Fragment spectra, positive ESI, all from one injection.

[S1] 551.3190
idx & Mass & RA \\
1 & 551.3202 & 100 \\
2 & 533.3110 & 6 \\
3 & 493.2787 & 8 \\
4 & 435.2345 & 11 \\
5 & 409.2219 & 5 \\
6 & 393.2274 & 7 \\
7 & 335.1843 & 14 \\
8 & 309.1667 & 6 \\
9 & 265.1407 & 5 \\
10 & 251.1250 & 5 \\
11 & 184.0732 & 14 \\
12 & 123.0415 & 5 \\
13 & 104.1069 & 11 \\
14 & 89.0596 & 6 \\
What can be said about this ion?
By mass alone: 104.1069 C5H14NO+, 89.0596 C4H9O2+. Possible markers: 104.1069 (choline), 89.0596 (polyethylene glycol unit). No confident formula. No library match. Elutes at 4.8 min.

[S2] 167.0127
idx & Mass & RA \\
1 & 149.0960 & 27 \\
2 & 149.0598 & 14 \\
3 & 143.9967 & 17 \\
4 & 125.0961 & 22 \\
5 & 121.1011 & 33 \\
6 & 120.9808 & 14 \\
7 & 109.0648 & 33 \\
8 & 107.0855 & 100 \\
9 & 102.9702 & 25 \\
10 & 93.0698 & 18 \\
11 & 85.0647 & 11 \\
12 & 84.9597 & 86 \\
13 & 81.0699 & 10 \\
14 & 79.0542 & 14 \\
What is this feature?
Reads as inorganic or metal-containing ion. A better scan would help confirm this. Confidence 0.78. Elutes at 4.8 min.

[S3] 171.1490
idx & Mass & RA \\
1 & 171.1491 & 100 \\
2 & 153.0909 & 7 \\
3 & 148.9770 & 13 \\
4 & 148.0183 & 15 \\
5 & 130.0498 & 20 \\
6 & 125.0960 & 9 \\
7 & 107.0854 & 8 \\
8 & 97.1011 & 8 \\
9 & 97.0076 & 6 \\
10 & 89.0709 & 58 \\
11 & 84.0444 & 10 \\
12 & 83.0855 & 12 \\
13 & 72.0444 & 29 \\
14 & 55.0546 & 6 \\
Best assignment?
C9H19N2O+; most likely C9H18N2O as [M+H]+. No structure assigned. Confidence 0.89. Elutes at 4.8 min.
Possible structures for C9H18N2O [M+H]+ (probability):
- 3-Cyclohexyl-1,1-dimethylurea, CN(C)C(=O)NC1CCCCC1: 14%
- something else: 86%
Fragment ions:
- m/z 171.1491 C9H19N2O+ precursor
- m/z 125.0960 C8H13O+
- m/z 107.0854 C8H11+
- m/z 97.1011 C7H13+
- m/z 89.0709 C3H9N2O+
- m/z 84.0444 C4H6NO+
- m/z 83.0855 C6H11+
- m/z 72.0444 C3H6NO+
- m/z 55.0546 C4H7+

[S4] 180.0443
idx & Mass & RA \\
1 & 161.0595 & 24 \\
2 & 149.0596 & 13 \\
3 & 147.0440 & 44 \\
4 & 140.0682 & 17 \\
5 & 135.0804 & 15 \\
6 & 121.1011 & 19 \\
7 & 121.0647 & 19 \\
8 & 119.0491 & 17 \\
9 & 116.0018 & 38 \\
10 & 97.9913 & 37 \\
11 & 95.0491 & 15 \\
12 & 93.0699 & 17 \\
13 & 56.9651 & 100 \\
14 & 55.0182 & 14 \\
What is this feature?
By mass alone: 55.0182 C3H3O+. No confident formula. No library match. Elutes at 4.8 min.

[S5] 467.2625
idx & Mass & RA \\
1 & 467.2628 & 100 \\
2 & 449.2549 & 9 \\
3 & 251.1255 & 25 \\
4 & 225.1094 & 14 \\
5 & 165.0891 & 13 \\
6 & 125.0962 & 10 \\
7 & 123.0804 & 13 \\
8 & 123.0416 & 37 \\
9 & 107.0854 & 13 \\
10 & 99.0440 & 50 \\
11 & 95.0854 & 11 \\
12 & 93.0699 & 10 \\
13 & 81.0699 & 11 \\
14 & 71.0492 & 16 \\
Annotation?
By mass alone: 125.0962 C8H13O+, 123.0804 C8H11O+, 107.0854 C8H11+, 99.0440 C5H7O2+, 95.0854 C7H11+, 93.0699 C7H9+, 81.0699 C6H9+, 71.0492 C4H7O+. Candidate ion formulas, none certain: C24H36N4NaO4+ 0.19. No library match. Elutes at 4.8 min.

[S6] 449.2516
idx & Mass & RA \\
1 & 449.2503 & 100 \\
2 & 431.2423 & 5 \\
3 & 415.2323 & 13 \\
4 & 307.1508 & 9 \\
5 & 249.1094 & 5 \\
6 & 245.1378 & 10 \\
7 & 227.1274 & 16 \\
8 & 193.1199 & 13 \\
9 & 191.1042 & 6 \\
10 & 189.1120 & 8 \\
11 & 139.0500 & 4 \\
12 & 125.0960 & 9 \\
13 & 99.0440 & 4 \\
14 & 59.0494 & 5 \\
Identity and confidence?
C23H38NaO7+; most likely C23H38O7 as [M+Na]+. No structure assigned. Confidence 0.77. Elutes at 4.9 min.
Fragment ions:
- m/z 449.2503 C23H38NaO7+ precursor
- m/z 307.1508 C15H24NaO5+
- m/z 249.1094 C12H18NaO4+
- m/z 245.1378 C12H21O5+
- m/z 227.1274 C12H19O4+
- m/z 193.1199 C10H18NaO2+
- m/z 191.1042 C10H16NaO2+
- m/z 189.1120 C9H17O4+
- m/z 125.0960 C8H13O+
- m/z 99.0440 C5H7O2+
- m/z 59.0494 C3H7O+

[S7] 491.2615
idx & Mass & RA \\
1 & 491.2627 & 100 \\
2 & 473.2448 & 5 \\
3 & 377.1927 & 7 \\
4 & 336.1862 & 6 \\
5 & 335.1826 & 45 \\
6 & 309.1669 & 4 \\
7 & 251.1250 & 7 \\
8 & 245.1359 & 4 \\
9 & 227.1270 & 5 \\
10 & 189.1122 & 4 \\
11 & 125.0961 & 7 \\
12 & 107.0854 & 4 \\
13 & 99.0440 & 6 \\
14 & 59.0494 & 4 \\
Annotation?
C25H40NaO8+; most likely C25H40O8 as [M+Na]+. No structure assigned. A better scan would help confirm this. Confidence 0.71. Elutes at 4.9 min.
Fragment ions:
- m/z 491.2627 C25H40NaO8+ precursor
- m/z 377.1927 C19H30NaO6+
- m/z 335.1826 C17H28NaO5+
- m/z 309.1669 C15H26NaO5+
- m/z 251.1250 C12H20NaO4+
- m/z 245.1359 C10H22NaO5+
- m/z 227.1270 C12H19O4+
- m/z 189.1122 C9H17O4+
- m/z 125.0961 C8H13O+
- m/z 107.0854 C8H11+
- m/z 99.0440 C5H7O2+
- m/z 59.0494 C3H7O+

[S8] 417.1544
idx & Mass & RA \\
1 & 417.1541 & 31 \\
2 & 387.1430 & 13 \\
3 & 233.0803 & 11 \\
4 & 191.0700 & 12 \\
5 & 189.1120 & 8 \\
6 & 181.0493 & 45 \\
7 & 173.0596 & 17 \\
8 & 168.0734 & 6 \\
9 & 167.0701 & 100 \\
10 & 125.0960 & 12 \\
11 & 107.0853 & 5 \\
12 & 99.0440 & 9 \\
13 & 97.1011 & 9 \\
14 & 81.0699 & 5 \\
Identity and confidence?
[M+H-H2O]+ of C22H26O9; best candidate, uncertain: Ciwujiatone, COc1cc(C(=O)C2COC(c3cc(OC)c(O)c(OC)c3)C2CO)cc(OC)c1O. Class: Furanoid lignans. Confidence 0.55. Elutes at 4.9 min.
Possible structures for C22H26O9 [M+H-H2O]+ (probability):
- Ciwujiatone, COc1cc(C(=O)C2COC(c3cc(OC)c(O)c(OC)c3)C2CO)cc(OC)c1O: 55%
- COc1cc(C2OCC3C2COC3(O)c2cc(OC)c(O)c(OC)c2)cc(OC)c1O (in silico): 3%
- something else: 42%
Fragment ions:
- m/z 417.1541 C22H25O8+ precursor
- m/z 387.1430 C21H23O7+
- m/z 233.0803 C13H13O4+
- m/z 191.0700 C11H11O3+
- m/z 189.1120 C9H17O4+
- m/z 181.0493 C9H9O4+
- m/z 173.0596 C11H9O2+
- m/z 167.0701 C9H11O3+
- m/z 125.0960 C8H13O+
- m/z 107.0853 C8H11+
- m/z 99.0440 C5H7O2+
- m/z 97.1011 C7H13+
- m/z 81.0699 C6H9+

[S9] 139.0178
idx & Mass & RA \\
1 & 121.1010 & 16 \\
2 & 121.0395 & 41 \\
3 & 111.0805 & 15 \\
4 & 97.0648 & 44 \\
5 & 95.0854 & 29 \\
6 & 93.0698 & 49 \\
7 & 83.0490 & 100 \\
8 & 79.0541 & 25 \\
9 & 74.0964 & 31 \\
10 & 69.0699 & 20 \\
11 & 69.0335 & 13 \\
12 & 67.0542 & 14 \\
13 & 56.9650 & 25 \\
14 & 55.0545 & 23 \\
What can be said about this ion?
By mass alone: 55.0545 C4H7+. No confident formula. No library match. Elutes at 4.9 min.

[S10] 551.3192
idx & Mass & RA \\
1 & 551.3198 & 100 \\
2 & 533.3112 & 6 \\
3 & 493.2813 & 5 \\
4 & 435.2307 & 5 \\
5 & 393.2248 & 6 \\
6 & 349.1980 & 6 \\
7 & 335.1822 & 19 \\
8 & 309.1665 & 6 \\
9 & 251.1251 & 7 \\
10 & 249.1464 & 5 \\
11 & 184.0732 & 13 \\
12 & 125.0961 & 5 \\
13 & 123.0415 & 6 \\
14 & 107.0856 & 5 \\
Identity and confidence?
By mass alone: 125.0961 C8H13O+, 107.0856 C8H11+. No confident formula. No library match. Elutes at 5.0 min.

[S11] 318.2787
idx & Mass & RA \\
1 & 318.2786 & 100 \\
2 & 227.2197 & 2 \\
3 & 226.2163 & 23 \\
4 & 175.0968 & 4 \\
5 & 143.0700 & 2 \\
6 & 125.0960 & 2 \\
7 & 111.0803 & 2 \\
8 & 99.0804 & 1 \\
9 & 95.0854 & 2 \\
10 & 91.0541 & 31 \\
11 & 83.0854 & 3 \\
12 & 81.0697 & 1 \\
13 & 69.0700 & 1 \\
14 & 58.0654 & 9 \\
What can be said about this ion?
C21H36NO+; most likely C21H36NO as [M]+. No structure assigned. Class: Benzene and substituted derivatives. Confidence 0.89. Elutes at 5.0 min.
Possible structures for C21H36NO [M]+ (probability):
- CC(=O)CCCCCCCCCC[N+](C)(C)Cc1ccccc1 (in silico): 23%
- something else: 77%
Fragment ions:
- m/z 318.2786 C21H36NO+ precursor
- m/z 226.2163 C14H28NO+
- m/z 125.0960 C8H13O+
- m/z 111.0803 C7H11O+
- m/z 99.0804 C6H11O+
- m/z 95.0854 C7H11+
- m/z 91.0541 C7H7+
- m/z 83.0854 C6H11+
- m/z 81.0697 C6H9+
- m/z 69.0700 C5H9+
- m/z 58.0654 C3H8N+

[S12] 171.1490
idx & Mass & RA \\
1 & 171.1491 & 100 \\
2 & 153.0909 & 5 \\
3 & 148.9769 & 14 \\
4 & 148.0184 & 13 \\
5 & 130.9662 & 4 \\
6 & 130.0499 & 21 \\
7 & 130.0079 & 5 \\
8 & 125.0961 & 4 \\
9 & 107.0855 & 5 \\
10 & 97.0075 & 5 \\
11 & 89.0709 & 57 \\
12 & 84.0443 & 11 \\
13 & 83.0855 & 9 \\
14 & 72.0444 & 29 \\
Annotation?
C9H19N2O+; most likely C9H18N2O as [M+H]+. No structure assigned. Confidence 0.90. Elutes at 5.0 min.
Possible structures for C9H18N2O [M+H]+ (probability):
- 3-Cyclohexyl-1,1-dimethylurea, CN(C)C(=O)NC1CCCCC1: 14%
- something else: 86%
Fragment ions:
- m/z 171.1491 C9H19N2O+ precursor
- m/z 125.0961 C8H13O+
- m/z 107.0855 C8H11+
- m/z 89.0709 C3H9N2O+
- m/z 84.0443 C4H6NO+
- m/z 83.0855 C6H11+
- m/z 72.0444 C3H6NO+

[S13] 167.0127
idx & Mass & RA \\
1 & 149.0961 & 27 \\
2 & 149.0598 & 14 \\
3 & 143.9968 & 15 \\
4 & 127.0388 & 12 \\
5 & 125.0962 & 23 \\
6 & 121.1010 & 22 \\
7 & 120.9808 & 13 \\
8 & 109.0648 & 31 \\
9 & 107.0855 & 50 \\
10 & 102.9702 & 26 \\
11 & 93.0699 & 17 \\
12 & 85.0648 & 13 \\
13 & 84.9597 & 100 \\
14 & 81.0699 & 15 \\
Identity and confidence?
Reads as inorganic or metal-containing ion. A better scan would help confirm this. Confidence 0.78. Elutes at 5.0 min.

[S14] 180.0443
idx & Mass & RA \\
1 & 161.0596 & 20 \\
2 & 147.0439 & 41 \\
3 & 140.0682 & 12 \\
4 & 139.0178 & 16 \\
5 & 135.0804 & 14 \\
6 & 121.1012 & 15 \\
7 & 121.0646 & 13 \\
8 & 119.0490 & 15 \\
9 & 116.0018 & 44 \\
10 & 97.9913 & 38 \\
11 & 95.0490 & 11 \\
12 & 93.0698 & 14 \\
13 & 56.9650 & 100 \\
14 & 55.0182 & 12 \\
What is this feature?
By mass alone: 55.0182 C3H3O+. No confident formula. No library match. Elutes at 5.0 min.

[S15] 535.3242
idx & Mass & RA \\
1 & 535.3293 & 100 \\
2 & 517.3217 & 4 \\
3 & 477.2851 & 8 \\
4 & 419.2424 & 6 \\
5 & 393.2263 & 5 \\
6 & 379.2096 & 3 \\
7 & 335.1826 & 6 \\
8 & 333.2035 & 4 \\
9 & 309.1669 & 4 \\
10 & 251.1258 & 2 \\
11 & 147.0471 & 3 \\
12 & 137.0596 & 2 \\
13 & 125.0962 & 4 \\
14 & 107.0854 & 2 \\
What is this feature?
By mass alone: 125.0962 C8H13O+, 107.0854 C8H11+. No confident formula. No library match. Elutes at 5.0 min.

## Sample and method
Source given for the study: built environment
Instrument: Q Exactive
Sample metadata: setting: office building; extract: 50% ethanol; material: metal surface swab; surface location: elevator_DoorClose; method: C18 positive ESI Q Exactive Plus
Dataset: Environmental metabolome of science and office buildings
